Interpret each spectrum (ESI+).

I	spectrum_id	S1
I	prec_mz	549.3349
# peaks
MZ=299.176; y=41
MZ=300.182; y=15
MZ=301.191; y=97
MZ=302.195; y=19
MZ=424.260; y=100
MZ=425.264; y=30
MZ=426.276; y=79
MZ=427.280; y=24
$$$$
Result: Tentative composition C32H43N4O4+. The selected precursor is its M+2 isotope peak. (p = 0.66). Eluted at 2.9 min.

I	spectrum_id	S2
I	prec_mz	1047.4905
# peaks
MZ=145.051; y=13; id=C6H9O4+
MZ=155.070; y=17; id=C8H11O3+
MZ=180.100; y=8
MZ=295.105; y=10; id=C11H19O9+
MZ=297.216; y=9
MZ=315.229; y=17; id=C21H31O2+
MZ=325.110; y=11
MZ=411.293; y=16
MZ=425.152; y=7
MZ=429.299; y=100; id=C27H41O4+
MZ=430.303; y=27
MZ=573.339; y=7
MZ=591.350; y=27; id=C33H51O9+
MZ=592.358; y=8
$$$$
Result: C50H79O23+; most likely C50H78O23 as [M+H]+. No structure assigned. Class: Steroids and steroid derivatives. This scan alone may not settle the call. (p = 0.79). Eluted at 3.5 min.
Ranked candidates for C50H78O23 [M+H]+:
- CC1CCC2(OC1)OC1CC3C4CCC5CC(OC6OC(CO)C(OC7OC(CO)C(O)C(OC8OCC(O)C(O)C8O)C7OC7OC(CO)C(O)C(O)C7O)C(O)C6O)CCC5(C)C4=CC(=O)C3(C)C1C2C (30%)
- none of these (70%)

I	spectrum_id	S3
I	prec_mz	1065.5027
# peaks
MZ=97.027; y=13; id=C5H5O2+
MZ=127.038; y=11; id=C6H7O3+
MZ=143.071; y=8; id=C7H11O3+
MZ=145.050; y=15; id=C6H9O4+
MZ=155.069; y=30; id=C8H11O3+
MZ=163.059; y=22; id=C6H11O5+
MZ=295.100; y=28; id=C11H19O9+
MZ=297.219; y=11; id=C21H29O+
MZ=315.233; y=13; id=C21H31O2+
MZ=325.108; y=12; id=C19H17O5+
MZ=447.310; y=100; id=C27H43O5+
MZ=448.314; y=15
MZ=609.359; y=29; id=C33H53O10+
MZ=610.368; y=12
$$$$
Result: [M+H]+ of C50H80O24; a weak lead is CC1CCC2(OC1)OC1CC3C4CC(O)C5CC(OC6OC(CO)C(OC7OC(CO)C(O)C(OC8OCC(O)C(O)C8O)C7OC7OC(CO)C(O)C(O)C7O)C(O)C6O)CCC5(C)C4CC(=O)C3(C)C1C2C or something close to it. Class: Steroids and steroid derivatives. (p = 0.50). Eluted at 3.4 min.
Ranked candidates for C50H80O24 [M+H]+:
- CC1CCC2(OC1)OC1CC3C4CC(O)C5CC(OC6OC(CO)C(OC7OC(CO)C(O)C(OC8OCC(O)C(O)C8O)C7OC7OC(CO)C(O)C(O)C7O)C(O)C6O)CCC5(C)C4CC(=O)C3(C)C1C2C (34%)
- CC1CCC2(OC1)OC1CC3C4CCC5CC(OC6OC(CO)C(OC7OC(CO)C(O)C(OC8OCC(O)C(O)C8O)C7OC7OC(CO)C(O)C(O)C7O)C(O)C6O)C(O)CC5(C)C4CC(=O)C3(C)C1C2C (23%)
- CC1CCC2(OC1)OC1CC3C4CC(O)C5CC(OC6OC(CO)C(OC7OC(CO)C(OC8OCC(O)C(O)C8O)C(O)C7OC7OC(CO)C(O)C(O)C7O)C(O)C6O)CCC5(C)C4CC(=O)C3(C)C1C2C (10%)
- CC1COC2(OC3CC4C5CCC6CC(OC7OC(CO)C(OC8OC(CO)C(O)C(OC9OCC(O)C(O)C9O)C8OC8OC(CO)C(O)C(O)C8O)C(O)C7O)CCC6(C)C5CC(=O)C4(C)C3C2C)C(O)C1 (4%)
- CC1CCC2(OC1)OC1CC3C4CC(O)C5CC(OC6OC(CO)C(OC7OC(CO)C(O)C(OC8OCC(O)C(O)C8O)C7OC7OC(CO)C(O)C(O)C7O)C(O)C6O)C(=O)CC5(C)C4CCC3(C)C1C2C (3%)
- none of these (26%)

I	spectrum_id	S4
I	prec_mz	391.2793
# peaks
MZ=107.085; y=15; id=C8H11+
MZ=133.100; y=16; id=C10H13+
MZ=145.100; y=18; id=C11H13+
MZ=147.116; y=28; id=C11H15+
MZ=159.116; y=17; id=C12H15+
MZ=161.131; y=21; id=C12H17+
MZ=199.148; y=23; id=C15H19+ (C9H20O4 lost)
MZ=201.164; y=30; id=C15H21+ (C9H18O4 lost)
MZ=213.163; y=20; id=C16H21+ (C8H18O4 lost)
MZ=215.179; y=100; id=C16H23+ (C8H16O4 lost)
MZ=216.184; y=18
MZ=309.257; y=32; id=C23H33+ (CH6O4 lost)
MZ=327.268; y=49; id=C23H35O+ (CH2O2 + H2O lost)
MZ=355.263; y=23; id=C24H35O2+ (2 H2O lost)
$$$$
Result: C24H39O4+; most likely C24H38O4 as [M+H]+. No structure assigned. Class: Steroids and steroid derivatives. (p = 0.84). Eluted at 3.9 min.
Ranked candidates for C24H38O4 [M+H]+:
- 3alpha,12beta-Dihydroxy-5beta-chol-9(11)-en-24-oic Acid, CC(CCC(=O)O)C1CCC2C3CCC4CC(O)CCC4(C)C3=CC(O)C12C (30%)
- 7beta-Hydroxy-12-oxo-5beta-cholan-24-oic Acid, CC(CCC(=O)O)C1CCC2C3C(O)CC4CCCCC4(C)C3CC(=O)C12C (8%)
- 3a,7k-chenodeoxy-cholic-acid, CC(CCC(=O)O)C1CCC2C3C(=O)CC4CC(O)CCC4(C)C3CCC12C (5%)
- CC(CC(O)C(=O)O)C1CCC2C3CCC4CCCCC4(C)C3CC(=O)C12C (4%)
- none of these (53%)

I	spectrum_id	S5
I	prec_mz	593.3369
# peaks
MZ=89.057; y=24
MZ=133.085; y=100
MZ=177.113; y=57
MZ=221.136; y=22
MZ=283.177; y=15; id=C13H23N4O3+
MZ=285.075; y=52
MZ=287.089; y=14
MZ=298.167; y=21
MZ=316.118; y=62; id=C17H18NO5+
MZ=343.168; y=15
MZ=344.174; y=13; id=C22H22N3O+
MZ=398.346; y=19
MZ=466.234; y=22
MZ=591.327; y=27
$$$$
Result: C33H45N4O6+; most likely C33H44N4O6 as [M+H]+. No structure assigned. Class: Tetrapyrroles and derivatives. This scan alone may not settle the call. (p = 0.74). Eluted at 2.4 min.
Ranked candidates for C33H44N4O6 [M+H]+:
- CCC1=C(C)C(=O)NC1CC1=NC(=Cc2[nH]c(CC3NC(=O)C(CC)C3C)c(C)c2CCC(=O)O)C(CCC(=O)O)=C1C (in silico) (9%)
- CCC=C(C)C(Cc1[nH]c(C=C2N=C(CC3NC(=O)C(C)=C3CC)C(C)=C2CCC(=O)O)c(CCC(=O)O)c1C)NC=O (3%)
- none of these (88%)

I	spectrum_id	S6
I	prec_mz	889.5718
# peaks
MZ=295.206; y=5; id=C21H27O+
MZ=313.214; y=6; id=C21H29O2+
MZ=331.228; y=24; id=C21H31O3+
MZ=332.232; y=5
MZ=409.272; y=4; id=C27H37O3+
MZ=427.287; y=20
MZ=445.295; y=100; id=C27H41O5+
MZ=446.299; y=28
MZ=447.304; y=5
$$$$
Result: Tentative composition C54H81O10+. (p = 0.77). Eluted at 4.6 min.

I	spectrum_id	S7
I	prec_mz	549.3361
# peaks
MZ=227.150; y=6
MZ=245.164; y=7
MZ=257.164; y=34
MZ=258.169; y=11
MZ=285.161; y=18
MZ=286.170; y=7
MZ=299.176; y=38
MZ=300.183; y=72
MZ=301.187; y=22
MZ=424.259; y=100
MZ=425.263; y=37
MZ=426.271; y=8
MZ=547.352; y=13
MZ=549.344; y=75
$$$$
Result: Tentative composition C32H43N4O4+. The selected precursor is its M+2 isotope peak. (p = 0.58). Eluted at 3.5 min.

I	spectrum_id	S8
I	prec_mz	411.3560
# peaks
MZ=149.095; y=100; id=C10H13O+
MZ=150.102; y=16
MZ=157.101; y=5; id=C12H13+
MZ=165.091; y=6; id=C10H13O2+
MZ=174.102; y=10
MZ=175.112; y=35; id=C12H15O+
MZ=187.110; y=7; id=C13H15O+
MZ=189.127; y=87; id=C13H17O+
MZ=190.135; y=9
MZ=190.963; y=13
MZ=201.128; y=10; id=C14H17O+
MZ=203.147; y=14
MZ=228.981; y=13
MZ=411.354; y=6; id=C24H47N2O3+ (precursor)
$$$$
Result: Tentatively the lipid FA 18:1 amide of lysine (C24H46N2O3, [M+H]+). (p = 0.66). Eluted at 5.6 min.

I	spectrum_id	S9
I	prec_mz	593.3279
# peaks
MZ=133.066; y=4; id=C9H9O+
MZ=168.101; y=5; id=C9H14NO2+
MZ=180.101; y=60; id=C10H14NO2+
MZ=181.102; y=7
MZ=299.057; y=13
MZ=299.142; y=5; id=C22H19O+
MZ=301.154; y=100; id=C17H21N2O3+
MZ=302.159; y=24
MZ=303.160; y=6
MZ=330.098; y=6; id=C17H16NO6+
MZ=345.181; y=9
MZ=466.148; y=17
MZ=467.155; y=6
MZ=470.261; y=11; id=C26H36N3O5+ (C7H9NO lost)
$$$$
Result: Tentative composition C33H45N4O6+. This scan alone may not settle the call. (p = 0.74). Eluted at 3.4 min.

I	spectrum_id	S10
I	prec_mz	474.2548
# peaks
MZ=123.042; y=8
MZ=165.052; y=12; id=C4H9N2O5+
MZ=222.111; y=100; id=C12H16NO3+ from *CCCNC(=O)CCc1ccc(O)c(O)c1
MZ=223.116; y=10
MZ=236.128; y=6; id=C13H18NO3+ from *CCCCNC(=O)CCc1ccc(O)c(O)c1
MZ=474.261; y=25; id=C25H36N3O6+ (precursor)
$$$$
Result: Likely Di-dihydrocaffeoyl spermidine, O=C(CCc1ccc(O)c(O)c1)NCCCCNCCCNC(=O)CCc1ccc(O)c(O)c1 (C25H35N3O6, [M+H]+). Class: Phenols. (p = 0.79). Eluted at 0.6 min.
Ranked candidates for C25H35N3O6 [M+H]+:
- Di-dihydrocaffeoyl spermidine, O=C(CCc1ccc(O)c(O)c1)NCCCCNCCCNC(=O)CCc1ccc(O)c(O)c1 (79%)
- NCCCCN(CCCNC(=O)CCc1ccc(O)c(O)c1)C(=O)CCc1ccc(O)c(O)c1 (6%)
- NCCCNCCCCN(C(=O)CCc1ccc(O)c(O)c1)C(=O)CCc1ccc(O)c(O)c1 (3%)
- NCCCN(CCCCNC(=O)CCc1ccc(O)c(O)c1)C(=O)CCc1ccc(O)c(O)c1 (3%)
- none of these (9%)

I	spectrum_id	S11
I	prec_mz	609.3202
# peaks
MZ=123.040; y=5; id=C2H7N2O4+
MZ=139.037; y=5
MZ=165.061; y=4
MZ=207.148; y=10; id=C12H19N2O+
MZ=221.123; y=4; id=C7H17N4O4+
MZ=222.111; y=100; id=C12H16NO3+
MZ=223.116; y=17
MZ=293.184; y=21
MZ=303.042; y=5
MZ=361.219; y=4
MZ=371.196; y=8
MZ=425.125; y=6
MZ=427.264; y=10
MZ=609.328; y=69; id=C33H45N4O7+ (precursor)
$$$$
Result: C33H45N4O7+; most likely C33H44N4O7 as [M+H]+. No structure assigned. (p = 0.78). Eluted at 1.8 min.

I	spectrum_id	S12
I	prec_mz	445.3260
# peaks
MZ=149.098; y=10; id=C10H13O+
MZ=151.075; y=100; id=C9H11O2+
MZ=152.078; y=7
MZ=165.090; y=7; id=C10H13O2+
MZ=175.109; y=5
MZ=177.089; y=8; id=C11H13O2+
MZ=191.106; y=30; id=C12H15O2+
MZ=192.110; y=8
MZ=196.064; y=5
MZ=203.110; y=5
MZ=205.122; y=10; id=C13H17O2+
MZ=429.379; y=7
$$$$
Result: C28H45O4+; most likely C28H44O4 as [M+H]+. No structure assigned. Class: Prenol lipids. (p = 0.85). Eluted at 6.2 min.

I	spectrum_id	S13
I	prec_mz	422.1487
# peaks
MZ=242.109; y=8
MZ=256.125; y=10
MZ=270.141; y=100
MZ=271.145; y=17
MZ=284.156; y=26
MZ=285.158; y=5
MZ=342.163; y=10
MZ=344.178; y=12; id=C19H23FN3O2+ (CH2O2S lost)
$$$$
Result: [M+H]+ of C20H24FN3O4S; a weak lead is CC(C)c1nc(N(C)S(C)(=O)=O)nc(-c2ccc(F)cc2)c1C=CC1OCCO1 or something close to it. (p = 0.52). Eluted at 4.7 min.

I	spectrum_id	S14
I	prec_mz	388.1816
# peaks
MZ=105.070; y=9; id=C8H9+
MZ=112.085; y=7
MZ=133.063; y=66
MZ=134.062; y=6; id=C8H8NO+
MZ=163.075; y=10; id=C10H11O2+
MZ=173.063; y=6
MZ=179.066; y=7; id=C5H11N2O5+
MZ=191.070; y=100; id=C11H11O3+ (C9H15N3O2 lost)
MZ=192.078; y=6
MZ=221.095; y=6; id=C16H13O+ (C4H13N3O4 lost)
MZ=250.115; y=6
MZ=353.152; y=16; id=C20H21N2O4+ (H2O + NH3 lost)
MZ=371.159; y=8; id=C20H23N2O5+ (NH3 lost)
MZ=388.187; y=68; id=C20H26N3O5+ (precursor)
$$$$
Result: Tentative composition C20H26N3O5+. (p = 0.77). Eluted at 1.8 min.

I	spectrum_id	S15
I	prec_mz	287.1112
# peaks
MZ=146.096; y=20; id=C10H12N+ (C4H3N3O3 lost)
MZ=172.086; y=100; id=C10H10N3+ (C4H5NO3 lost)
MZ=173.105; y=69
MZ=189.105; y=13
MZ=197.077; y=10
MZ=198.067; y=39; id=C11H8N3O+ (C3H7NO2 lost)
MZ=198.098; y=16
MZ=200.082; y=12; id=C11H10N3O+ (C3H5NO2 lost)
MZ=216.076; y=45; id=C11H10N3O2+ (C3H5NO lost)
MZ=217.097; y=10; id=C12H13N2O2+ (C2H2N2O lost)
MZ=229.109; y=10; id=C12H13N4O+ (C2H2O2 lost)
MZ=243.088; y=72; id=C12H11N4O2+ (C2H4O lost)
MZ=244.105; y=32; id=C13H14N3O2+ (HNCO lost)
MZ=287.112; y=47; id=C14H15N4O3+ (precursor)
$$$$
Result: Likely 10-(2-hydroxyethyl)-7,8-dimethylbenzo[g]pteridine-2,4-dione, Cc1cc2nc3c(=O)[nH]c(=O)nc-3n(CCO)c2cc1C (C14H14N4O3, [M+H]+). Class: Pteridines and derivatives. (p = 0.75). Eluted at 0.9 min.
Ranked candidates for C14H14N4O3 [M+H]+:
- 10-(2-hydroxyethyl)-7,8-dimethylbenzo[g]pteridine-2,4-dione, Cc1cc2nc3c(=O)[nH]c(=O)nc-3n(CCO)c2cc1C (75%)
- none of these (25%)

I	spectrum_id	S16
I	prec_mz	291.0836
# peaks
MZ=111.042; y=7; id=C6H7O2+ from *c1ccc(O)c(O)c1
MZ=119.050; y=10; id=C8H7O+ (C7H8O5 lost)
MZ=123.043; y=75; id=C7H7O2+ (C8H8O4 lost)
MZ=139.038; y=100; id=C7H7O3+ (C8H8O3 lost)
MZ=140.044; y=6
MZ=143.046; y=9
MZ=147.043; y=29; id=C9H7O2+ (C6H8O4 lost)
MZ=148.042; y=5
MZ=161.060; y=21; id=C10H9O2+ (C5H6O4 lost)
MZ=165.050; y=9
MZ=177.055; y=10; id=C10H9O3+ (C5H6O3 lost)
MZ=179.068; y=8; id=C10H11O3+ (C5H4O3 lost)
MZ=202.109; y=7
MZ=207.064; y=19; id=C11H11O4+ (C4H4O2 lost)
$$$$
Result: Likely epicatechin, Oc1cc(O)c2c(c1)OC(c1ccc(O)c(O)c1)C(O)C2 (C15H14O6, [M+H]+). Class: Flavonoids. (p = 0.80). Eluted at 0.7 min.
Ranked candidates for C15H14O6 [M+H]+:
- epicatechin, Oc1cc(O)c2c(c1)OC(c1ccc(O)c(O)c1)C(O)C2 (80%)
- none of these (20%)

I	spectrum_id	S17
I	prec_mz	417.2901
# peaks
MZ=97.103; y=6; id=C7H13+
MZ=106.047; y=39
MZ=116.033; y=22; id=C4H6NO3+
MZ=119.085; y=9; id=C9H11+
MZ=121.100; y=10; id=C9H13+
MZ=135.116; y=7; id=C10H15+
MZ=145.060; y=100; id=C5H9N2O3+
MZ=145.097; y=8; id=C6H13N2O2+
MZ=147.116; y=11; id=C11H15+
MZ=149.131; y=7; id=C11H17+
MZ=163.070; y=10; id=C5H11N2O4+
MZ=219.211; y=11; id=C16H27+ (C5H14N2O6 lost)
MZ=237.221; y=48; id=C16H29O+ (C5H12N2O5 lost)
MZ=266.248; y=28; id=C17H32NO+ (C4H9NO5 lost)
$$$$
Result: C21H41N2O6+; most likely C21H40N2O6 as [M+H]+. No structure assigned. (p = 0.86). Eluted at 5.3 min.
Ranked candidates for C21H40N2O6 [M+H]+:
- CCCCCCCCCCCCCC(O)CC(=O)NCC(=O)NC(CO)C(=O)O (in silico) (17%)
- CC(C)CCCCCCCCCCC(O)CC(=O)NCC(=O)NC(CO)C(=O)O (in silico) (5%)
- none of these (78%)

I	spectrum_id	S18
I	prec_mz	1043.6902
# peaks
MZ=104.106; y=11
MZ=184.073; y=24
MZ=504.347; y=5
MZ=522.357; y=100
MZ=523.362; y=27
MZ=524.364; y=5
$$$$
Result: Composition C52H105N2O14P2+; not identified further. Much of the strong signal is not assigned to this ion. Eluted at 6.0 min.

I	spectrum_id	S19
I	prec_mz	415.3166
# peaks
MZ=119.084; y=21; id=C9H11+
MZ=137.060; y=21; id=C8H9O2+
MZ=145.101; y=27; id=C11H13+
MZ=147.116; y=26; id=C11H15+
MZ=159.116; y=35; id=C12H15+
MZ=161.129; y=24
MZ=199.149; y=22; id=C15H19+
MZ=215.180; y=100; id=C16H23+
MZ=233.191; y=21; id=C16H25O+ (C11H18O2 lost)
MZ=253.197; y=25; id=C19H25+ (C8H18O3 lost)
MZ=271.210; y=21
MZ=381.314; y=25
MZ=413.267; y=61
MZ=415.319; y=63; id=C27H43O3+ (precursor)
$$$$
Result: Tentative composition C27H43O3+. (p = 0.80). Eluted at 4.4 min.

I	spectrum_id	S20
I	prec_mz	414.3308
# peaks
MZ=126.127; y=12; id=C8H16N+
MZ=147.112; y=10
MZ=159.117; y=15; id=C12H15+
MZ=161.132; y=100; id=C12H17+
MZ=162.135; y=15
MZ=213.164; y=12; id=C16H21+
MZ=253.196; y=14; id=C19H25+ (C8H19NO2 lost)
MZ=255.212; y=30; id=C19H27+ (C8H17NO2 lost)
MZ=271.206; y=80; id=C19H27O+ (C8H17NO lost)
MZ=272.209; y=17
MZ=273.222; y=15; id=C19H29O+ (C8H15NO lost)
MZ=396.325; y=82; id=C27H42NO+ (H2O lost)
MZ=397.329; y=17
MZ=398.339; y=17
$$$$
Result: [M+H]+ of C27H43NO2; probably Solasodine, CC1CCC2(NC1)OC1CC3C4CC=C5CC(O)CCC5(C)C4CCC3(C)C1C2C or a near isomer. Class: Steroids and steroid derivatives. (p = 0.70). Eluted at 3.7 min.
Ranked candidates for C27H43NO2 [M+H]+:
- Solasodine, CC1CCC2(NC1)OC1CC3C4CC=C5CC(O)CCC5(C)C4CCC3(C)C1C2C (29%)
- CC1CCC2(NC1)OC1CC3C4CCC5CCC=C(O)C5(C)C4CCC3(C)C1C2C (6%)
- none of these (65%)

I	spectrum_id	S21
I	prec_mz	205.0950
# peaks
MZ=91.055; y=15; id=C7H7+ (C4H6N2O2 lost)
MZ=115.053; y=22; id=C9H7+ (C2H6N2O2 lost)
MZ=117.067; y=13; id=C4H9N2O2+ (C7H4 lost)
MZ=118.064; y=100; id=C8H8N+ (C3H5NO2 lost)
MZ=130.061; y=17
MZ=132.042; y=7
MZ=132.080; y=14; id=C9H10N+ (C2H3NO2 lost)
MZ=142.067; y=23; id=C10H8N+ (CH5NO2 lost)
MZ=143.072; y=31
MZ=144.079; y=42; id=C10H10N+ (CH3NO2 lost)
MZ=146.060; y=51; id=C9H8NO+ (C2H5NO lost)
MZ=147.059; y=8
MZ=170.060; y=19; id=C11H8NO+ (H2O + NH3 lost)
MZ=178.051; y=14
$$$$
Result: [M+H]+ of C11H12N2O2; best candidate, uncertain: Tryptophan, NC(Cc1c[nH]c2ccccc12)C(=O)O. Class: Indoles and derivatives. (p = 0.70). Eluted at 0.6 min.
Ranked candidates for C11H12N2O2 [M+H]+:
- Tryptophan, NC(Cc1c[nH]c2ccccc12)C(=O)O (70%)
- none of these (30%)

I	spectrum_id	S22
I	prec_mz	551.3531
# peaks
MZ=299.176; y=12
MZ=300.183; y=27
MZ=301.191; y=59; id=C18H25N2O2+
MZ=302.194; y=11
MZ=426.276; y=100
MZ=427.279; y=28
MZ=549.346; y=5
MZ=551.360; y=49; id=C32H47N4O4+ (precursor)
$$$$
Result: Tentative composition C32H47N4O4+. (p = 0.50). Eluted at 3.0 min.

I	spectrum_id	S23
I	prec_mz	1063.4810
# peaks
MZ=145.050; y=7; id=C6H9O4+
MZ=163.060; y=18; id=C6H11O5+
MZ=295.104; y=11; id=C11H19O9+
MZ=325.114; y=11; id=C12H21O10+
MZ=331.228; y=18; id=C21H31O3+
MZ=427.284; y=8; id=C27H39O4+
MZ=445.296; y=100; id=C27H41O5+
MZ=446.298; y=26
MZ=607.349; y=11
MZ=608.353; y=4
$$$$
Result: C50H79O24+; most likely C50H78O24 as [M+H]+. No structure assigned. Class: Steroids and steroid derivatives. (p = 0.96). Eluted at 3.3 min.
Ranked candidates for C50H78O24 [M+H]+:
- CC1CCC2(OC1)OC1CC3C4CCC5CC(OC6OC(CO)C(OC7OC(CO)C(O)C(OC8OCC(O)C(O)C8O)C7OC7OC(CO)C(O)C(O)C7O)C(O)C6O)C(O)CC5(C)C4=CC(=O)C3(C)C1C2C (30%)
- none of these (70%)

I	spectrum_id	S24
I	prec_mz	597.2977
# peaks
MZ=98.982; y=6; id=H4O4P+
MZ=109.028; y=5; id=C6H5O2+
MZ=119.080; y=4
MZ=155.011; y=10
MZ=175.149; y=4; id=C13H19+
MZ=261.041; y=5; id=C13H9O6+
MZ=263.236; y=10; id=C18H31O+
MZ=337.274; y=100; id=C21H37O3+
MZ=338.278; y=30
$$$$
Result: Tentatively the lipid LPI 18:2 (C27H49O12P, [M+H]+). (p = 0.54). Eluted at 4.7 min.

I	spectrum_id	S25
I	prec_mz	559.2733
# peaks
MZ=166.085; y=24; id=C9H12NO2+
MZ=192.102; y=42; id=C11H14NO2+
MZ=201.054; y=60; id=C12H9O3+
MZ=273.223; y=40; id=C19H29O+
MZ=298.141; y=56; id=C18H20NO3+
MZ=324.158; y=28; id=C20H22NO3+
MZ=326.138; y=69; id=C19H20NO4+
MZ=361.107; y=54; id=C22H17O5+ (C11H22N2O lost)
MZ=383.291; y=26
MZ=389.103; y=34; id=C23H17O6+ (C10H22N2 lost)
MZ=446.191; y=29; id=C27H28NO5+ (C6H11NO lost)
MZ=474.190; y=100; id=C28H28NO6+ (C5H11N lost)
MZ=475.198; y=38; id=C31H27N2O3+ (C2H12O3 lost)
MZ=500.375; y=46
$$$$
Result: Tentative composition C33H39N2O6+. (p = 0.67). Eluted at 4.4 min.
Ranked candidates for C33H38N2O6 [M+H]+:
- O=C(C1C=CC(c2ccc3c(c2)OCO3)C(C(=O)N2CCCCC2)C1Cc1ccc2c(c1)OCO2)N1CCCCC1 (in silico) (7%)
- O=C(C1C=CC(c2ccc3c(c2)OCO3)C(Cc2ccc3c(c2)OCO3)C1C(=O)N1CCCCC1)N1CCCCC1 (in silico) (3%)
- none of these (90%)

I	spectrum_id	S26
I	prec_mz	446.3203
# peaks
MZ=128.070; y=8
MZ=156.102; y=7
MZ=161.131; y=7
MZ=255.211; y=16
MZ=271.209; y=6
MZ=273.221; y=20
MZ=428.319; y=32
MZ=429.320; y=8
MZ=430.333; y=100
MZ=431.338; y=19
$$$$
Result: Composition C27H44NO4+; not identified further. Eluted at 2.8 min.

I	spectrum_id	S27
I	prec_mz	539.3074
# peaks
MZ=86.094; y=6
MZ=104.105; y=43
MZ=146.981; y=26
MZ=184.073; y=8; id=C5H15NO4P+
MZ=337.207; y=8
MZ=337.275; y=21
MZ=473.196; y=10
MZ=483.249; y=100; id=C20H40N2O9P+ (C4H8 lost)
MZ=484.251; y=7
MZ=502.329; y=6
$$$$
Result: Tentative composition C24H48N2O9P+. This ion alone may not settle the call. (p = 0.82). Eluted at 5.3 min.

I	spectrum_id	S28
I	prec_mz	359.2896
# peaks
MZ=93.068; y=22; id=C7H9+
MZ=95.085; y=36; id=C7H11+
MZ=107.085; y=62; id=C8H11+
MZ=109.101; y=48; id=C8H13+
MZ=121.101; y=56; id=C9H13+
MZ=133.101; y=30; id=C10H13+
MZ=135.116; y=100; id=C10H15+
MZ=147.117; y=29; id=C11H15+
MZ=149.132; y=83; id=C11H17+
MZ=163.149; y=44; id=C12H19+ (C12H20O2 lost)
MZ=175.148; y=26; id=C13H19+ (C11H20O2 lost)
MZ=177.128; y=24; id=C12H17O+ (C12H22O lost)
MZ=177.162; y=24; id=C13H21+ (C11H18O2 lost)
MZ=195.137; y=25; id=C12H19O2+ (C12H20 lost)
$$$$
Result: [M+H-H2O]+ of C24H40O3; probably Lithocholic acid, CC(CCC(=O)O)C1CCC2C3CCC4CC(O)CCC4(C)C3CCC12C or a near isomer. Class: Steroids and steroid derivatives. (p = 0.81). Eluted at 6.4 min.
Ranked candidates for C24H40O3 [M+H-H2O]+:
- Lithocholic acid, CC(CCC(=O)O)C1CCC2C3CCC4CC(O)CCC4(C)C3CCC12C (30%)
- CC(CCC(=O)O)C1CCC2C3CCC4CCCC(O)C4(C)C3CCC12C (4%)
- 7alpha-Hydroxy-5beta-cholan-24-oic Acid, CC(CCC(=O)O)C1CCC2C3C(O)CC4CCCCC4(C)C3CCC12C (3%)
- none of these (63%)

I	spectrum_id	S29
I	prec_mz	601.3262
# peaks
MZ=155.012; y=17
MZ=261.038; y=5
MZ=267.270; y=6; id=C18H35O+
MZ=341.307; y=100; id=C21H41O3+
MZ=342.310; y=23
MZ=343.312; y=5
$$$$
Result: Tentatively the lipid LPI 18:0 (C27H53O12P, [M+H]+). (p = 0.52). Eluted at 6.3 min.

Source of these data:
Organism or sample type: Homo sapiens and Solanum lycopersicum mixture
Instrument: maXis
Extract: 70/30 methanol/water, SPE Oasis HLB
Material: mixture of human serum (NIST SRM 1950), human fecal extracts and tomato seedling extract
Serum percent: 0
Title: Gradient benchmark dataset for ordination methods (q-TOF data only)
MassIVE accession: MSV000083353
